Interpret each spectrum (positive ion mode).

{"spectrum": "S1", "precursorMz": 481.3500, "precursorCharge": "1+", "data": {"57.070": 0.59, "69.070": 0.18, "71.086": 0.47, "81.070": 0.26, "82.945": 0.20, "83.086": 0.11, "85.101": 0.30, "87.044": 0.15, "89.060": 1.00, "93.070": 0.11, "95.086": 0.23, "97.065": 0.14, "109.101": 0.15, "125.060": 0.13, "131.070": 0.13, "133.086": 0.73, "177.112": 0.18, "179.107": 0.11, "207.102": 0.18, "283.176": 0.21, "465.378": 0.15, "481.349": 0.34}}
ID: Tentative composition C28H49O6+. Possibly formed in the source. Confidence 0.87. Eluted at 5.2 min.
Assigned peaks: 481.349 = C28H49O6+ (precursor); 207.102 = C12H15O3+; 179.107 = C11H15O2+; 131.070 = C6H11O3+; 125.060 = C7H9O2+; 109.101 = C8H13+; 97.065 = C6H9O+; 95.086 = C7H11+; 93.070 = C7H9+; 87.044 = C4H7O2+; 85.101 = C6H13+; 83.086 = C6H11+; 81.070 = C6H9+; 71.086 = C5H11+; 69.070 = C5H9+; 57.070 = C4H9+

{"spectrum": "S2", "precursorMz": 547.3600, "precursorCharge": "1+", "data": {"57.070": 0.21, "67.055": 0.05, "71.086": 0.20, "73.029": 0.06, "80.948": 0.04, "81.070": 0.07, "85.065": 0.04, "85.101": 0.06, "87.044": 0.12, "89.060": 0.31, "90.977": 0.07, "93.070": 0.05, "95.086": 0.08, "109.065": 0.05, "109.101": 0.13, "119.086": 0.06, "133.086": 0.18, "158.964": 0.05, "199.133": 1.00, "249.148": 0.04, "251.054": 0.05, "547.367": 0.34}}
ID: Low-mass fragments fit 119.086 C9H11+, 109.101 C8H13+, 109.065 C7H9O+, 95.086 C7H11+, 89.060 C4H9O2+, 87.044 C4H7O2+, 85.101 C6H13+, 81.070 C6H9+, 73.029 C3H5O2+, 71.086 C5H11+, 57.070 C4H9+. Possible markers: 89.060 (polyethylene glycol unit). Ranked ion formulas (unconfirmed): C27H51N2O9+ (86% of fragment height); C30H52NaO7+ (89% of fragment height). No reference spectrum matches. Eluted at 5.4 min.

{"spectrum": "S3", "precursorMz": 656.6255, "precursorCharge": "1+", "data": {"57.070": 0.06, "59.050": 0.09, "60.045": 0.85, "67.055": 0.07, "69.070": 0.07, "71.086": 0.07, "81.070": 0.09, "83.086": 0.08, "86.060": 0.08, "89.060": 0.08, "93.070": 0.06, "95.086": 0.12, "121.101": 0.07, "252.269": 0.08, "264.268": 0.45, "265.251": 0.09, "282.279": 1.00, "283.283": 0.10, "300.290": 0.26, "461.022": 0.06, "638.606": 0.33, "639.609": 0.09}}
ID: Low-mass fragments fit 95.086 C7H11+, 93.070 C7H9+, 89.060 C4H9O2+, 86.060 C4H8NO+, 83.086 C6H11+, 81.070 C6H9+, 71.086 C5H11+, 69.070 C5H9+, 67.055 C5H7+, 60.045 C2H6NO+, 59.050 C3H7O+, 57.070 C4H9+. No confident formula. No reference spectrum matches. Eluted at 6.1 min.

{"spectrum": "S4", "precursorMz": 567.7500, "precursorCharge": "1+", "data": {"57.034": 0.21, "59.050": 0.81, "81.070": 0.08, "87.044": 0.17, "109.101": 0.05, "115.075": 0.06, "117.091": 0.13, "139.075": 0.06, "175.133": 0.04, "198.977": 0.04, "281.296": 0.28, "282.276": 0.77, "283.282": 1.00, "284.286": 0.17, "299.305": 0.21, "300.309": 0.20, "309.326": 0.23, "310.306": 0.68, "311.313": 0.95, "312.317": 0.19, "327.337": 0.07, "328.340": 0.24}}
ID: Low-mass fragments fit 117.091 C6H13O2+, 109.101 C8H13+, 87.044 C4H7O2+, 81.070 C6H9+, 59.050 C3H7O+, 57.034 C3H5O+. No confident formula. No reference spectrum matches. Eluted at 6.2 min.

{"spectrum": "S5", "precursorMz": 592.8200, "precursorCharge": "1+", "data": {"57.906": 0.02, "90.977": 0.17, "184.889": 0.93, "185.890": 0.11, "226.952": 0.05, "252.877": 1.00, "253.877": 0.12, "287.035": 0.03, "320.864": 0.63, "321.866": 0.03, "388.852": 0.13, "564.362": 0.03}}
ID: Reads as inorganic or metal-containing ion. Confidence 0.80. Eluted at 7.7 min.

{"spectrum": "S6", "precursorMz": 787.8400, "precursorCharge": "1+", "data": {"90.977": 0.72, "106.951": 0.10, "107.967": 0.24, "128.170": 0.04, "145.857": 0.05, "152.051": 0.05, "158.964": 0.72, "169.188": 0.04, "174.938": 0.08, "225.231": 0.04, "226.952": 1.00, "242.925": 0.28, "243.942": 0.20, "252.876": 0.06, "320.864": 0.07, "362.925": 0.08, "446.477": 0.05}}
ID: Reads as salt cluster ion (C10H10NO23Na12+). Confidence 0.82. Eluted at 7.7 min.

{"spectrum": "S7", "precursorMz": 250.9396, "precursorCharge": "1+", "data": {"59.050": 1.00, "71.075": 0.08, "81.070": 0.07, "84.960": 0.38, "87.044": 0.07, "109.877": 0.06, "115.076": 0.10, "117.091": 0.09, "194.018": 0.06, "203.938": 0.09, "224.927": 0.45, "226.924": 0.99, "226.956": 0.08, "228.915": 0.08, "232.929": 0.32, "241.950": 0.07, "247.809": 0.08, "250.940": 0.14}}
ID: Reads as inorganic or metal-containing ion. Confidence 0.65. Eluted at 7.9 min.

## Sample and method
Sample origin: Homo sapiens
Instrument: Q Exactive
Study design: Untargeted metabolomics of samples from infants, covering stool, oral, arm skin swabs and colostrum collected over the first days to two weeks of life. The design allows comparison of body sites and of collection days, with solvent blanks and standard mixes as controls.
Sample: extract: ethanol-water (9:1); method: C18 reverse phase, positive ESI, Q Exactive; time: day 1; material: arm skin swab
